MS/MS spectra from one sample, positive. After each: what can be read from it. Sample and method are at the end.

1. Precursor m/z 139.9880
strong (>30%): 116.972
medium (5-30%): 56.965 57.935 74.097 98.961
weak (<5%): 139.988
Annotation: Likely inorganic or metal-containing ion. tR 225 s.

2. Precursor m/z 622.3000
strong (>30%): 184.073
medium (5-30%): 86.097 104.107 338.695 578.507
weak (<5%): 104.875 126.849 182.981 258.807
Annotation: Small ions: 104.107 C5H14NO+, 86.097 C5H12N+. Commonly read as 104.107 (choline), though other structures fit. No formula scored well. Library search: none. tR 227 s.

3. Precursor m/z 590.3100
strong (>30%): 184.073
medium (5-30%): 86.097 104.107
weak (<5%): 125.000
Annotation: Tentative composition C28H49NO10P+. tR 228 s.
Structure candidates, most likely first: 2-(prostaglandin G2)-glycero-3-phosphocholine, CCCCCC(C=CC1C2CC(OO2)C1CC=CCCCC(=O)OC(CO)COP(=O)([O-])OCC[N+](C)(C)C)OO as [M+H-H2O]+, p=7% | CCC=CCC(O)C=CC1C2CC(OO2)C1CC=CCCCC(=O)OC(CO)COP(=O)([O-])OCC[N+](C)(C)C as [M+H]+ (in silico), p=4% | something else, p=89%
Peaks: 184.073: C5H15NO4P+ | 104.107: C5H14NO+ | 86.097: C5H12N+

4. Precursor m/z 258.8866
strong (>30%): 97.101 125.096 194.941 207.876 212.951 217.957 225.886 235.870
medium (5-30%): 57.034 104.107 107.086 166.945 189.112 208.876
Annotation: Likely inorganic or metal-containing ion. tR 228 s.

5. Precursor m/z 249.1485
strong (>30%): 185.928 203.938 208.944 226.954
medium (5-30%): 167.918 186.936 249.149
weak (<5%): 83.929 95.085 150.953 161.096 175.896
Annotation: Tentative composition C15H21O3+. A better scan would help confirm this. Much of the strong signal is not assigned to this ion. tR 228 s.

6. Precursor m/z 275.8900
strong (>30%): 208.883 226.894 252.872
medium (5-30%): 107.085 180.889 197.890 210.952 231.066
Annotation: Likely inorganic or metal-containing ion. tR 231 s.

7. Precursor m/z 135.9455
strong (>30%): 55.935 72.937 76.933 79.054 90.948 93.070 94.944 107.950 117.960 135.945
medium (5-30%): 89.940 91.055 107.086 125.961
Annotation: Likely inorganic or metal-containing ion. tR 231 s.

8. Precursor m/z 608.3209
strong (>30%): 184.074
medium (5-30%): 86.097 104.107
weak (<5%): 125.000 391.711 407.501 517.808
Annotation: Small ions: 104.107 C5H14NO+, 86.097 C5H12N+. Commonly read as 104.107 (choline), though other structures fit. Candidate ion formulas, none certain: C28H51NO11P+ (score 0.29, explains 61%); C33H47NNaO8+ (score 0.15, explains 61%). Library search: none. tR 233 s.

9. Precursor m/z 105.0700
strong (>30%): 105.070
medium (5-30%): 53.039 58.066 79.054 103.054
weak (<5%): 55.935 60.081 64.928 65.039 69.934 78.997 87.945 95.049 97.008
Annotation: Composition C8H9+; not identified further. tR 233 s.

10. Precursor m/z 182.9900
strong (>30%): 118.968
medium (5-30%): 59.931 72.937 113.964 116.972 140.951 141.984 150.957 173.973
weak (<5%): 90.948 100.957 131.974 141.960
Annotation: Likely inorganic or metal-containing ion. tR 234 s.

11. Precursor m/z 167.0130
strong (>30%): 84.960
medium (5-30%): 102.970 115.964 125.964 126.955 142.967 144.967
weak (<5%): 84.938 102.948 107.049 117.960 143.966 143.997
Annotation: Likely inorganic or metal-containing ion. tR 235 s.

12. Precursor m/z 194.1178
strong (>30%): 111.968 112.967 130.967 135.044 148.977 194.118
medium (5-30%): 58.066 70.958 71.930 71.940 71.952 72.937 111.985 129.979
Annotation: Composition C11H16NO2+; not identified further. Much of the strong signal is not assigned to this ion. tR 239 s.

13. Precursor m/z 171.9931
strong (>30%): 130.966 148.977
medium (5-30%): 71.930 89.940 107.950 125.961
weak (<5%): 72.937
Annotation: Likely inorganic or metal-containing ion. tR 240 s.

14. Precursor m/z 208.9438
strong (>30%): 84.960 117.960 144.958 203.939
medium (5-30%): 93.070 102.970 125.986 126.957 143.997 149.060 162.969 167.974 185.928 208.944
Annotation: Likely inorganic or metal-containing ion. tR 242 s.

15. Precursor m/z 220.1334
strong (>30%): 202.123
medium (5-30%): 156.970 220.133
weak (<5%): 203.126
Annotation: Likely formula C13H17NO2 ([M+H]+, ion C13H18NO2+). tR 243 s.
Structure candidates for C13H17NO2 [M+H]+, most likely first: 3-hydroxyimino-2,2,5,7-tetramethyl-1H-inden-4-ol, Cc1cc(C)c2c(c1O)C(=NO)C(C)(C)C2, p=16% | something else, p=84%
Peaks: 220.133: precursor | 202.123: C13H16NO+ loss of H2O

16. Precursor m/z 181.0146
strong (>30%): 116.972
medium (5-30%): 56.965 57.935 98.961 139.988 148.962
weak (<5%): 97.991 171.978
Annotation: Likely inorganic or metal-containing ion. tR 244 s.

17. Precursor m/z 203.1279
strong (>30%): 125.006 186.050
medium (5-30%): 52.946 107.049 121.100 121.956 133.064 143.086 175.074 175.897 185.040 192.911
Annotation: Tentative composition C10H19O4+. A better scan would help confirm this. tR 247 s.

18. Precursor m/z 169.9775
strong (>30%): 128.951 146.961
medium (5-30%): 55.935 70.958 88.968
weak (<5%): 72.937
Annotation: Likely inorganic or metal-containing ion. tR 248 s.

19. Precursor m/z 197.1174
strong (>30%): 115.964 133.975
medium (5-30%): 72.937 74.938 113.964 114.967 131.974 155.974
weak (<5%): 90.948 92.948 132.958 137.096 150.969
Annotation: Likely inorganic or metal-containing ion. tR 250 s.

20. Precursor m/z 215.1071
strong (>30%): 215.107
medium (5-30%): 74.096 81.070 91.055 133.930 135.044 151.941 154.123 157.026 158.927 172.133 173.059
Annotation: Composition C14H15O2+; not identified further. A better scan would help confirm this. tR 250 s.

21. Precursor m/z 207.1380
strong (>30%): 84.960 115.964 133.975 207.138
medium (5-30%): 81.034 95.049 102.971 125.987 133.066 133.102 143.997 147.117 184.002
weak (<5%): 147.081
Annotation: Tentative composition C13H19O2+. A better scan would help confirm this. Much of the strong signal is not assigned to this ion. tR 252 s.

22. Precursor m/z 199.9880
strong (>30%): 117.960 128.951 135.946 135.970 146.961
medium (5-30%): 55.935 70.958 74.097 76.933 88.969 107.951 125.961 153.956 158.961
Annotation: Likely inorganic or metal-containing ion. tR 253 s.

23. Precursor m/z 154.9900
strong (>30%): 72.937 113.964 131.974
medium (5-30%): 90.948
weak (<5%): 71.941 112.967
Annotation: Likely inorganic or metal-containing ion. tR 255 s.

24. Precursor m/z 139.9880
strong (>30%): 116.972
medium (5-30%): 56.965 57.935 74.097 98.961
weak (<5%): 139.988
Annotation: Likely inorganic or metal-containing ion. tR 256 s.

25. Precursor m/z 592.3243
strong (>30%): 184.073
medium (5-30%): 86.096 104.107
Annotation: Tentatively 2-(prostaglandin H2)-glycero-3-phosphocholine, CCCCCC(O)C=CC1C2CC(OO2)C1CC=CCCCC(=O)OC(CO)COP(=O)([O-])OCC[N+](C)(C)C or a related isomer (C28H50NO10P, [M+H]+). tR 258 s.
Structure candidates for C28H50NO10P [M+H]+, most likely first: 2-(prostaglandin H2)-glycero-3-phosphocholine, CCCCCC(O)C=CC1C2CC(OO2)C1CC=CCCCC(=O)OC(CO)COP(=O)([O-])OCC[N+](C)(C)C, p=16% | 2-(prostaglandin E2)-glycero-3-phosphocholine, CCCCCC(O)C=CC1C(O)CC(=O)C1CC=CCCCC(=O)OC(CO)COP(=O)([O-])OCC[N+](C)(C)C, p=12% | something else, p=72%
Peaks: 184.073: C5H15NO4P+ | 104.107: C5H14NO+ | 86.096: C5H12N+

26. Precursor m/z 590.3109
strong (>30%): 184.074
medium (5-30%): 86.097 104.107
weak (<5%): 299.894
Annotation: Tentative composition C28H49NO10P+. tR 260 s.
Peaks: 184.074: C5H15NO4P+ | 104.107: C5H14NO+ | 86.097: C5H12N+

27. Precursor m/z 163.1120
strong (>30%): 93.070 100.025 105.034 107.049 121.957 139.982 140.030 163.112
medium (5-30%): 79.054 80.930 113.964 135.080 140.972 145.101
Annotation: Composition C11H15O+; not identified further. tR 260 s.

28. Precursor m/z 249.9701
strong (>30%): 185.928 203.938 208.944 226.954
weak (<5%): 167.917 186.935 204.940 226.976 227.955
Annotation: Likely inorganic or metal-containing ion. tR 261 s.

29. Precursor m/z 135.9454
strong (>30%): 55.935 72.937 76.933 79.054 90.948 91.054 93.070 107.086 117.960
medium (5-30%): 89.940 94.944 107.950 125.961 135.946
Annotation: Likely inorganic or metal-containing ion. tR 261 s.

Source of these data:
Organism or sample type: Mus musculus
Mass spectrometer: Q Exactive
Preparation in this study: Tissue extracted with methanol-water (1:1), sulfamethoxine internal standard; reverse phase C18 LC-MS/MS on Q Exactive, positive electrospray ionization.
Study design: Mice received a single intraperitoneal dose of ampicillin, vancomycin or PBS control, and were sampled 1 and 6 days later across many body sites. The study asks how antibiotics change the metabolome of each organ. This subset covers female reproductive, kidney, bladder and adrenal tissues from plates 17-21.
Extract: methanol-water (1:1)
Sex: female
Method: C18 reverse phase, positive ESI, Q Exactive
Title: ABX 3D Mouse Plates 17-21
Repository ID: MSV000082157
